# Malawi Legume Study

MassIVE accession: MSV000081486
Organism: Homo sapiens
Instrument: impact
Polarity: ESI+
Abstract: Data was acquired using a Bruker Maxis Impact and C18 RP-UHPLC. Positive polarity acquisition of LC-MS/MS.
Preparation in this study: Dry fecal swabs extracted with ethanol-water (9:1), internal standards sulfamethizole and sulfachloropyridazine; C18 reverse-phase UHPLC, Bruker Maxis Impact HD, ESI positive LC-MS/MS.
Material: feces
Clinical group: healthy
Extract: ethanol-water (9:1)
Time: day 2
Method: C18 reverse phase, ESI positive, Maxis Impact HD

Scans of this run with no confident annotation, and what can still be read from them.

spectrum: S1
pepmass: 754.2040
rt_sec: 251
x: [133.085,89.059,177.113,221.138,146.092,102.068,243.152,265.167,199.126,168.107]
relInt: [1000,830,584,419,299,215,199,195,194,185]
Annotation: Fragments with one fitting formula: 89.059 C4H9O2+. Commonly read as 89.059 (polyethylene glycol unit), though other structures fit. No formula scored well. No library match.

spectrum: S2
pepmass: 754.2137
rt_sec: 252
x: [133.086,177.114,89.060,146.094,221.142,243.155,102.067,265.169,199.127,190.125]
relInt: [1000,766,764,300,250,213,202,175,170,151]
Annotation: Fragments with one fitting formula: 89.060 C4H9O2+. Commonly read as 89.060 (polyethylene glycol unit), though other structures fit. No formula scored well. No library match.

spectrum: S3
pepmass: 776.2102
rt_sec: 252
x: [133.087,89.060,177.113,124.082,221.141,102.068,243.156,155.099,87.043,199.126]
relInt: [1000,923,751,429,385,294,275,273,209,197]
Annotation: Fragments with one fitting formula: 89.060 C4H9O2+, 87.043 C4H7O2+. Commonly read as 89.060 (polyethylene glycol unit), though other structures fit. No formula scored well. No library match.

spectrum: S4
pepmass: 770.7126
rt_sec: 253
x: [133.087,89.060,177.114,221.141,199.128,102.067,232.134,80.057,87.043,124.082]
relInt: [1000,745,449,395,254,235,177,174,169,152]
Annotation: Fragments with one fitting formula: 89.060 C4H9O2+, 87.043 C4H7O2+. Commonly read as 89.060 (polyethylene glycol unit), though other structures fit. No formula scored well. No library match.

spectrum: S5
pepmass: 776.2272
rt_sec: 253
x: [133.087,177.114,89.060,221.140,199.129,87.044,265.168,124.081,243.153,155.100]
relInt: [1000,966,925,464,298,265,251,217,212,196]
assignment: ["C6H13O3+","C8H17O4+","C4H9O2+","C10H21O5+",null,"C4H7O2+",null,null,null,null]
Annotation: Best ion formula, uncertain: C32H42NO21+. This scan alone may not settle the call. (p = 0.70)

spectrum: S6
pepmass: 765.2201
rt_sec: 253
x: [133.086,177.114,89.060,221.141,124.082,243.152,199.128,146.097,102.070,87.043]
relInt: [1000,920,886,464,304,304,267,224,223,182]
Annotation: Fragments with one fitting formula: 146.097 C10H12N+, 89.060 C4H9O2+, 87.043 C4H7O2+. Commonly read as 89.060 (polyethylene glycol unit), though other structures fit. No formula scored well. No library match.

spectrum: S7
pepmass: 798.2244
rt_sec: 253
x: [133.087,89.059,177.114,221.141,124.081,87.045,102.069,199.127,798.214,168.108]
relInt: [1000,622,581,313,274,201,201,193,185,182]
assignment: ["C6H13O3+","C4H9O2+",null,"C11H22KN2+",null,"C4H7O2+",null,null,null,null]
Annotation: Best ion formula, uncertain: C39H41KN3O13+. Another ion of the same compound would help confirm this. (p = 0.51)

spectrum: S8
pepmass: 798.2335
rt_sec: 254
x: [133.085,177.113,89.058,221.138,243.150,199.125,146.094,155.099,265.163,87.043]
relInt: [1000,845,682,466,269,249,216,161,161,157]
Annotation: Fragments with one fitting formula: 89.058 C4H9O2+, 87.043 C4H7O2+. Commonly read as 89.058 (polyethylene glycol unit), though other structures fit. No formula scored well. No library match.
